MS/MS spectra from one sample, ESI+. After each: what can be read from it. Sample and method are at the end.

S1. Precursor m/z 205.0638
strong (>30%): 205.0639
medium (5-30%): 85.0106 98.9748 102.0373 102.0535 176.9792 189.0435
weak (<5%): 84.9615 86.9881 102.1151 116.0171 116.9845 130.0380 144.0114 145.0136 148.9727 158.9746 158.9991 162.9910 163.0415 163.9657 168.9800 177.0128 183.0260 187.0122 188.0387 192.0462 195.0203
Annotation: Likely formula C7H12N2O3S ([M+H]+, ion C7H13N2O3S+). Eluted at 0.6 min.

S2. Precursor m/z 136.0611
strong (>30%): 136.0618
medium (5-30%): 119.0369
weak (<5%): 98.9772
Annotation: The ion is C5H6N5+. This scan alone may not settle the call. Eluted at 0.8 min.

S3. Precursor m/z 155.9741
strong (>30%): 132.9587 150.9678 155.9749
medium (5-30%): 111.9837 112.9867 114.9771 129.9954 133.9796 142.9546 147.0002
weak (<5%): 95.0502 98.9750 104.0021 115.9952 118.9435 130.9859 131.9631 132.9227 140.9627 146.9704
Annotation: Likely inorganic or metal-containing ion. Confidence 0.80. Eluted at 0.7 min.

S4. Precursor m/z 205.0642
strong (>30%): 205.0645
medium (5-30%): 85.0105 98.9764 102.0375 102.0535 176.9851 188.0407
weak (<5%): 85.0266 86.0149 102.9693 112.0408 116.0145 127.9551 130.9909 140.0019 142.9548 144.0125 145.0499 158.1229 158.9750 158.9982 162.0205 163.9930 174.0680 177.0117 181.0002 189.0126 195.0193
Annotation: The ion is C7H13N2O3S+. This scan alone may not settle the call. Eluted at 0.6 min.

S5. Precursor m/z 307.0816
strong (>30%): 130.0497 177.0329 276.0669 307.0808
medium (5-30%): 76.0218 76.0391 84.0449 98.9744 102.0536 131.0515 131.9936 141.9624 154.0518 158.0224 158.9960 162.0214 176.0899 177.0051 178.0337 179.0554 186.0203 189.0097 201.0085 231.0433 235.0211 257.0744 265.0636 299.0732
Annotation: No confident match or formula. Eluted at 0.7 min.

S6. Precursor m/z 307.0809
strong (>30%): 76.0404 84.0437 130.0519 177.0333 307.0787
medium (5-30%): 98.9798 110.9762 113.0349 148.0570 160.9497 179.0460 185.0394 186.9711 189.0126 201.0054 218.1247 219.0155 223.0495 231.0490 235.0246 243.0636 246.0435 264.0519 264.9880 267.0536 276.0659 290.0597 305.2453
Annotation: Unknown. Eluted at 0.7 min.

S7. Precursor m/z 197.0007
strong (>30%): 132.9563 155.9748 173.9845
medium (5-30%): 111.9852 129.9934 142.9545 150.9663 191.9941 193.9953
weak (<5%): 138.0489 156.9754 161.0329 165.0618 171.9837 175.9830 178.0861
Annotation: Likely inorganic or metal-containing ion. Confidence 0.80. Eluted at 0.8 min.

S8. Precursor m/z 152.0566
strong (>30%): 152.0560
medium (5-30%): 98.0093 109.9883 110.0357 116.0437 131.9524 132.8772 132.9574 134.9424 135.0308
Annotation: The ion is C5H6N5O+. Eluted at 0.8 min.

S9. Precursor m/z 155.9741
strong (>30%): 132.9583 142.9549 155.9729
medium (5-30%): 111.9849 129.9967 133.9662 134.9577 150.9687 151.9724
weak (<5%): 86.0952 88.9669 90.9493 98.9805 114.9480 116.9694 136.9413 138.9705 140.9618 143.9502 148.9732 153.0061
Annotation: Likely inorganic or metal-containing ion. Confidence 0.80. Eluted at 0.7 min.

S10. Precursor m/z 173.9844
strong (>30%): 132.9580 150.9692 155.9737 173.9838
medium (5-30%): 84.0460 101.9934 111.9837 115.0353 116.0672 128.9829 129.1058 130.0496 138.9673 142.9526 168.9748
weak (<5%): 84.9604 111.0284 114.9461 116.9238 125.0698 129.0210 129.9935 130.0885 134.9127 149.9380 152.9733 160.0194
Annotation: Likely inorganic or metal-containing ion. Confidence 0.80. Eluted at 0.7 min.

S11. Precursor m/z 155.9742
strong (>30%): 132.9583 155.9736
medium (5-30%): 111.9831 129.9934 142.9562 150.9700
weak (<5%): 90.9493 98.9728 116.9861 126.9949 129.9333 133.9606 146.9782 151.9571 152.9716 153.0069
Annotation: Likely inorganic or metal-containing ion. Confidence 0.80. Eluted at 0.7 min.

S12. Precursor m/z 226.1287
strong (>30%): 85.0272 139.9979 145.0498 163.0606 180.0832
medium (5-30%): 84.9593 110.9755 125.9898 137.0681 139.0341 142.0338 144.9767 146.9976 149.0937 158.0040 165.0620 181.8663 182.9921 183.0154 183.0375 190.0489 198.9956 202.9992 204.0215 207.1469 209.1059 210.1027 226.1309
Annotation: [M+NH4]+ of C8H16O6; probably Eleutheroside C, CCOC1OC(CO)C(O)C(O)C1O or a near isomer. Some main peaks are unassigned, so the spectrum may be mixed. Eluted at 0.7 min.

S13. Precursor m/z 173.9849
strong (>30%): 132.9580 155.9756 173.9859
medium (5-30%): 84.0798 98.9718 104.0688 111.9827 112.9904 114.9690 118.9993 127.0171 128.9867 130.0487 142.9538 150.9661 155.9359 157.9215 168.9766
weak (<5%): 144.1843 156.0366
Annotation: Likely inorganic or metal-containing ion. Confidence 0.80. Eluted at 0.7 min.

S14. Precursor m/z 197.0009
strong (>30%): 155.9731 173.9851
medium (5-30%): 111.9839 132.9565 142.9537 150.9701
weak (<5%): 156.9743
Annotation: Likely inorganic or metal-containing ion. Confidence 0.80. Eluted at 0.7 min.

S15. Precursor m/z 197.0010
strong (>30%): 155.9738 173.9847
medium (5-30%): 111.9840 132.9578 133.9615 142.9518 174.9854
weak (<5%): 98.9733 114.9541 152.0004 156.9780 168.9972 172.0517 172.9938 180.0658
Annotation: Likely inorganic or metal-containing ion. Confidence 0.80. Eluted at 0.7 min.

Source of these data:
Acquired on: maXis
Sample: run type: pooled QC
Project: CalTech murine model autism study
